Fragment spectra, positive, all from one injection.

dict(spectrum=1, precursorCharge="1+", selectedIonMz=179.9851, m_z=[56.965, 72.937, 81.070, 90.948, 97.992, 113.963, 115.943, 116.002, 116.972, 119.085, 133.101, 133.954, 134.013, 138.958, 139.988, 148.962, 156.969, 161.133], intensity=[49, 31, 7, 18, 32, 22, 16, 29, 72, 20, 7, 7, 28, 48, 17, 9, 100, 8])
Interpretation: Probably not a sample metabolite as such: iron adduct ion, FeC5H6N3O+. RT = 6.6 min

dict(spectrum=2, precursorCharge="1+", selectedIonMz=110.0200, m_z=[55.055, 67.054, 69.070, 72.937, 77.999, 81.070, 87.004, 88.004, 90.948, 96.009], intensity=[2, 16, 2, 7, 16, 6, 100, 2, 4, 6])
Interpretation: No confident match or formula. RT = 6.7 min

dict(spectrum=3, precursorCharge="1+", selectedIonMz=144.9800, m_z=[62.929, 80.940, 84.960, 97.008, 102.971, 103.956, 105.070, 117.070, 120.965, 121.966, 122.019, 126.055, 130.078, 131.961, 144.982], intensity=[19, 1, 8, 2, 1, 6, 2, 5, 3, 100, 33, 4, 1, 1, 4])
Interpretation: Reads as inorganic or metal-containing ion. RT = 6.5 min

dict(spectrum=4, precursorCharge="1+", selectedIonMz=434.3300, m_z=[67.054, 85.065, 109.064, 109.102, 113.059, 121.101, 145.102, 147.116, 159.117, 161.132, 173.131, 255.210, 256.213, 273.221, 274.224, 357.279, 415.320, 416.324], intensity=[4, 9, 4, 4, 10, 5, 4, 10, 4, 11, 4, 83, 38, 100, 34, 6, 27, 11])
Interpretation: Small ions: 161.132 C12H17+, 147.116 C11H15+, 121.101 C9H13+, 113.059 C6H9O2+, 85.065 C5H9O+. RT = 6.5 min

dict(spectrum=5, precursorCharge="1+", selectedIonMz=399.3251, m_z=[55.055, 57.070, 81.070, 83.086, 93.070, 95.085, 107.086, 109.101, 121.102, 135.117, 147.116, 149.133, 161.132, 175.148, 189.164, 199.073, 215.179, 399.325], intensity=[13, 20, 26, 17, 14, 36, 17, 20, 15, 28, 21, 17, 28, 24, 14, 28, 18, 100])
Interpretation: C27H43O2+; most likely C27H46O4 as [M+H-2H2O]+. No structure assigned. Likely class: Steroids and steroid derivatives. RT = 6.7 min.
Peak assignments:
  55.055 C4H7+
  57.070 C4H9+
  81.070 C6H9+
  83.086 C6H11+
  93.070 C7H9+
  95.085 C7H11+
  107.086 C8H11+
  109.101 C8H13+
  121.102 C9H13+
  135.117 C10H15+
  147.116 C11H15+
  149.133 C11H17+
  161.132 C12H17+
  175.148 C13H19+
  189.164 C14H21+
  215.179 C16H23+ (loss of C11H20O2)
  399.325 C27H43O2+ precursor
Candidates, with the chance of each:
  3beta,7beta-Dihydroxy-5beta-cholestan-26-oic acid, CC(CCCC(C)C1CCC2C3C(O)CC4CC(O)CCC4(C)C3CCC12C)C(=O)O as [M+H-2H2O]+ 10%
  3-hydroxy-5-cholestenoic acid, CC(CCCC(C)C1CCC2C3CC=C4CC(O)CCC4(C)C3CCC12C)C(=O)O as [M+H-H2O]+ 10%
  something else 80%

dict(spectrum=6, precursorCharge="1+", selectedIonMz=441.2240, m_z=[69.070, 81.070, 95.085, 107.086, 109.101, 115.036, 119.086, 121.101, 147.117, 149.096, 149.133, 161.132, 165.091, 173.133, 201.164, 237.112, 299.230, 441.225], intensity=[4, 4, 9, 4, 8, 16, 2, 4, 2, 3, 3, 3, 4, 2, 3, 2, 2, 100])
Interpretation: Best ion formula, uncertain: C24H34NaO6+. RT = 6.7 min.
Peak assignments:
  69.070 C5H9+
  81.070 C6H9+
  95.085 C7H11+
  107.086 C8H11+
  109.101 C8H13+
  115.036 C3H8NaO3+
  119.086 C9H11+
  121.101 C9H13+
  147.117 C11H15+
  149.096 C10H13O+
  149.133 C11H17+
  161.132 C12H17+
  165.091 C10H13O2+
  173.133 C13H17+
  201.164 C15H21+
  237.112 C13H17O4+
  441.225 C24H34NaO6+ precursor

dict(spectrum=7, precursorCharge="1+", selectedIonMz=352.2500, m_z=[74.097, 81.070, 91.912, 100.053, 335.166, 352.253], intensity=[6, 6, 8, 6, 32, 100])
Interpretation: Small ions: 81.070 C6H9+, 74.097 C4H12N+. RT = 6.5 min

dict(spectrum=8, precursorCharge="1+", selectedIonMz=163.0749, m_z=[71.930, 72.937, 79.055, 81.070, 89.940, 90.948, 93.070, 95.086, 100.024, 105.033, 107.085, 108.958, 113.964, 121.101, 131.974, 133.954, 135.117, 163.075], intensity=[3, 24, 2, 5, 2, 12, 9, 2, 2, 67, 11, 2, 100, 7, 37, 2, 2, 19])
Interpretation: Composition C10H11O2+; not identified further. Much of the strong signal is not assigned to this ion. RT = 6.6 min

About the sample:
Sample origin: Mus musculus
Mass spectrometer: Q Exactive
Run details: strain: C57BL/6N; extract: methanol-water (1:1); material: stool; sleep: sleep deprivation; treatment: MV; latitude and longitude as deposited: 42.06 N, 87.67 W; time: pre sleep deprivation; method: C18 reverse phase, positive mode, Q Exactive
Project: ONR Primary - Stool
Accession: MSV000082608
